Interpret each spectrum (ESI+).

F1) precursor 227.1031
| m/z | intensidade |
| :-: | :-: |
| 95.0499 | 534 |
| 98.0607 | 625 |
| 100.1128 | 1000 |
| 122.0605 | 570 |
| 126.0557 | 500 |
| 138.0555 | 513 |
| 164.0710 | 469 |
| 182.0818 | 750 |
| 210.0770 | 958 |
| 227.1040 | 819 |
The ion is C10H15N2O4+. Retention 204 s.
Fragment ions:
- m/z 95.0499 C6H7O+
- m/z 98.0607 C5H8NO+
- m/z 122.0605 C7H8NO+
- m/z 126.0557 C6H8NO2+
- m/z 138.0555 C7H8NO2+ (loss of C3H7NO2)
- m/z 164.0710 C9H10NO2+ (loss of CH5NO2)
- m/z 182.0818 C9H12NO3+ (loss of CH3NO)
- m/z 210.0770 C10H12NO4+ (loss of NH3)
- m/z 227.1040 precursor

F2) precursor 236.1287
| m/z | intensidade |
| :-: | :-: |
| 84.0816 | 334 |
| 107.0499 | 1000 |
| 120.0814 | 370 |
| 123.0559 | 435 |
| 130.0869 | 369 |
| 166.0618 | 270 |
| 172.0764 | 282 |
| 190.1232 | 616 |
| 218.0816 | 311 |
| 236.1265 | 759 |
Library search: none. Formula: undetermined. Losses from the precursor: CH2O2 to 190.1232. By mass alone: 130.0869 C6H12NO2+, 120.0814 C8H10N+, 107.0499 C7H7O+, 84.0816 C5H10N+. Retention 206 s.

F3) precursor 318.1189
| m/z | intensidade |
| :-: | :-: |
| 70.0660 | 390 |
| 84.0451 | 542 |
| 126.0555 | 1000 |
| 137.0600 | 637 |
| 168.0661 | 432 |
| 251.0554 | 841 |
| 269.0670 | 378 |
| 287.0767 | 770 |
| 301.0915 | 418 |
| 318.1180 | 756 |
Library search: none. Formula: undetermined. Losses from the precursor: CH5N to 287.0767. By mass alone: 168.0661 C8H10NO3+, 126.0555 C6H8NO2+, 84.0451 C4H6NO+. Retention 201 s.

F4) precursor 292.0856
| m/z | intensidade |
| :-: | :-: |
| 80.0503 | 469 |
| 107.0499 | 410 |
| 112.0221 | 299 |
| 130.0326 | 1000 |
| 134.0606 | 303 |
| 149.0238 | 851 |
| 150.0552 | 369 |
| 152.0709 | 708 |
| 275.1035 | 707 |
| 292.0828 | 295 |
Best ion formula, uncertain: C11H18NO6S+. Retention 200 s.
Fragment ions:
- m/z 80.0503 C5H6N+
- m/z 107.0499 C7H7O+
- m/z 112.0221 C5H6NS+
- m/z 130.0326 C5H8NOS+
- m/z 134.0606 C8H8NO+
- m/z 149.0238 C8H5O3+
- m/z 150.0552 C8H8NO2+
- m/z 152.0709 C8H10NO2+

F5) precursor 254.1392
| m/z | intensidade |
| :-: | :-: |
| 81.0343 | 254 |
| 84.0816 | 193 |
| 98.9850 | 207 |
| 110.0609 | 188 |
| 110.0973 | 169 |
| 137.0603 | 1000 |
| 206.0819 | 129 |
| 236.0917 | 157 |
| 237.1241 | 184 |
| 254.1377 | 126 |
[M+H]+ of C13H19NO4; probably COc1cc(CNC(C(=O)O)C(C)C)ccc1O or a near isomer. Retention 206 s.
Candidates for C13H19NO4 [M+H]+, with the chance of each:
- 16% COc1cc(CNC(C(=O)O)C(C)C)ccc1O
- 84% something else
Fragment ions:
- m/z 81.0343 C5H5O+
- m/z 84.0816 C5H10N+
- m/z 110.0609 C6H8NO+
- m/z 110.0973 C7H12N+
- m/z 137.0603 C8H9O2+
- m/z 206.0819 C11H12NO3+ (loss of C2H8O)
- m/z 254.1377 precursor

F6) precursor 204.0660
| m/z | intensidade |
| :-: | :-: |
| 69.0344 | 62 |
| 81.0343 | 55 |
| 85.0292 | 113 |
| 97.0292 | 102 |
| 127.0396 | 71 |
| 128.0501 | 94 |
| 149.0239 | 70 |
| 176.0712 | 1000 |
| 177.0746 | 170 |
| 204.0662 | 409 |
Tentatively 4-methoxyquinoline-2-carboxylic acid, COc1cc(C(=O)O)nc2ccccc12 or a related isomer (C11H9NO3, [M+H]+). Retention 204 s.
Fragment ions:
- m/z 69.0344 C4H5O+
- m/z 81.0343 C5H5O+
- m/z 85.0292 C4H5O2+
- m/z 97.0292 C5H5O2+
- m/z 127.0396 C6H7O3+ (loss of C5H3N)
- m/z 128.0501 C9H6N+ (loss of C2H4O3)
- m/z 149.0239 C8H5O3+ (loss of C3H5N)
- m/z 176.0712 C10H10NO2+ (loss of CO)
- m/z 204.0662 precursor

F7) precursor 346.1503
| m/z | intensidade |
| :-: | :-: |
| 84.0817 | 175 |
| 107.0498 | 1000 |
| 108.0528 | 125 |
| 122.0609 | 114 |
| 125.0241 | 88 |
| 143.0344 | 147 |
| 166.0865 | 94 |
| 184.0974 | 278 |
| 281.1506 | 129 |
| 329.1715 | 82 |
The ion is C15H24NO8+. A better scan would help confirm this. Retention 201 s.
Fragment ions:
- m/z 107.0498 C7H7O+
- m/z 125.0241 C6H5O3+
- m/z 143.0344 C6H7O4+
- m/z 166.0865 C9H12NO2+
- m/z 184.0974 C9H14NO3+

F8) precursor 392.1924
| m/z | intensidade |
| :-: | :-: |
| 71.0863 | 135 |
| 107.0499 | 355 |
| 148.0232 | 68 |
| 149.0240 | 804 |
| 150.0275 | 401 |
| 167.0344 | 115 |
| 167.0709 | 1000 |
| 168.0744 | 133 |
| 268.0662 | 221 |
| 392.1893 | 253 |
Best ion formula, uncertain: C17H30NO9+. This spectrum alone may not be enough to confirm it. Retention 205 s.
Fragment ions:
- m/z 71.0863 C5H11+
- m/z 107.0499 C7H7O+
- m/z 149.0240 C8H5O3+
- m/z 167.0344 C8H7O4+
- m/z 167.0709 C9H11O3+
- m/z 392.1893 precursor

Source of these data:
Source: Cyrtopodium glutiniferum
Instrument: Q Exactive Plus
Preparation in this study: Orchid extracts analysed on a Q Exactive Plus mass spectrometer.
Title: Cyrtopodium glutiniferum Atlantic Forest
